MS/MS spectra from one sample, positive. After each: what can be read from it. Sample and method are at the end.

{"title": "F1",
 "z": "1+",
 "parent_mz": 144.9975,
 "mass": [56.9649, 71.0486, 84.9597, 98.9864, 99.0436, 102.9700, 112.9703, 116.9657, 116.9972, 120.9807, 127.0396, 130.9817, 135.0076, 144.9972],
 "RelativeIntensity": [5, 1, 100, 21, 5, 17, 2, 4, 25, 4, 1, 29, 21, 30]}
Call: Likely inorganic or metal-containing ion. RT 2.6 min.

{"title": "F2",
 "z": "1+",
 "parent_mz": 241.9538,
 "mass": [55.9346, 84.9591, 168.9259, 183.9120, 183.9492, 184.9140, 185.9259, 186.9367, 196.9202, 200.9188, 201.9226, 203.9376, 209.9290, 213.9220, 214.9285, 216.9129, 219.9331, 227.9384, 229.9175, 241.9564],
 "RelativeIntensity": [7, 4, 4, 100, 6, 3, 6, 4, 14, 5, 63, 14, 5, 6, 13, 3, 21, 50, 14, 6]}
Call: Likely inorganic or metal-containing ion. RT 2.6 min.

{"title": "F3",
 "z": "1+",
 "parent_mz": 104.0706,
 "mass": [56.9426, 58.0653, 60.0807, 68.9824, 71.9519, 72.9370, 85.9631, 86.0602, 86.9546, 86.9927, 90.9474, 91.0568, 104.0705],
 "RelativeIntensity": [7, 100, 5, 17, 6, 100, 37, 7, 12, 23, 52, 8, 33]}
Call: Tentatively 2-aminobutyric acid, CCC(N)C(=O)O (C4H9NO2, [M+H]+). Some main peaks are unassigned, so the spectrum may be mixed. RT 2.6 min.

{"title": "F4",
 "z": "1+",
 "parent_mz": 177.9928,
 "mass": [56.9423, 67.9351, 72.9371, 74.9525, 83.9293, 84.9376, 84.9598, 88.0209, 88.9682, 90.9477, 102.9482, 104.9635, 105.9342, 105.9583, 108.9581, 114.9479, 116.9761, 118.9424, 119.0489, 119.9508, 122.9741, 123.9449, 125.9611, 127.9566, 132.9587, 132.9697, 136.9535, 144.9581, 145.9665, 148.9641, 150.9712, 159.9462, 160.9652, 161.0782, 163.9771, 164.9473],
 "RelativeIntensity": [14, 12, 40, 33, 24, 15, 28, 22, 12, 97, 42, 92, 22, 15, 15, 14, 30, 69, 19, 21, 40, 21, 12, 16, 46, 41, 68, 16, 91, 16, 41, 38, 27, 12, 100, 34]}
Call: Likely inorganic or metal-containing ion. RT 2.6 min.

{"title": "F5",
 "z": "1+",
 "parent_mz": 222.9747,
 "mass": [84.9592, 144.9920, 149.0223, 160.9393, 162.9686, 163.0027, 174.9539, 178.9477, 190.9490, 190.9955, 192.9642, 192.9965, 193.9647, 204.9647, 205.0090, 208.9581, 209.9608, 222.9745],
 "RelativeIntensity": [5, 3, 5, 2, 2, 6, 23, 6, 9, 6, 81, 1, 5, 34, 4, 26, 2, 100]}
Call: Likely inorganic or metal-containing ion. RT 2.6 min.

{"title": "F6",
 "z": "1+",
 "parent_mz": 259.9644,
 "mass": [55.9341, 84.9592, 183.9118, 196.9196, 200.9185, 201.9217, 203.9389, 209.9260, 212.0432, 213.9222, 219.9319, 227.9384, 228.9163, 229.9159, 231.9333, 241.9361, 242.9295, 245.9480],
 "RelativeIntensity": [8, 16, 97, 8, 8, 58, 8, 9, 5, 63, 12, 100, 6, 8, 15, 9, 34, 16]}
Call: Likely inorganic or metal-containing ion. RT 2.6 min.

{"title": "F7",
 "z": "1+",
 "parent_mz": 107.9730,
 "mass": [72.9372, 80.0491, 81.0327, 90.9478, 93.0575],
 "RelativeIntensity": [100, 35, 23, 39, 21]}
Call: Likely inorganic or metal-containing ion. A better scan would help confirm this. RT 2.7 min.

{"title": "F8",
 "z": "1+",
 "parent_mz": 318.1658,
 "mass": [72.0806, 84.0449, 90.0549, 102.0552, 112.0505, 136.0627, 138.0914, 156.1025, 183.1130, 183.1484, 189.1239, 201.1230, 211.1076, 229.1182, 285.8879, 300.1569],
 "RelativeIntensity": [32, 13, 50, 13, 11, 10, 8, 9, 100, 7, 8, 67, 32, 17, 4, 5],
 "ion": ["C4H10N+", "C4H6NO+", "C3H8NO2+", "C4H8NO2+", "C4H6N3O+", "C7H8N2O+•", "C8H12NO+", "C8H14NO2+", "C9H15N2O2+", "C10H19N2O+", "C8H17N2O3+", "C9H17N2O3+", "C10H15N2O3+", "C10H17N2O4+", "", ""]}
Call: [M+H]+ of C13H23N3O6; a weak lead is Glu-Val-Ala, CC(NC(=O)C(NC(=O)C(N)CCC(=O)O)C(C)C)C(=O)O or something close to it. RT 2.7 min.
Possible structures for C13H23N3O6 [M+H]+ (probability): Glu-Val-Ala, CC(NC(=O)C(NC(=O)C(N)CCC(=O)O)C(C)C)C(=O)O: 24%; none of these: 76%

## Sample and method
Organism or sample type: Mus musculus
Instrument: Q Exactive HF
Material: pancreatic islets
Data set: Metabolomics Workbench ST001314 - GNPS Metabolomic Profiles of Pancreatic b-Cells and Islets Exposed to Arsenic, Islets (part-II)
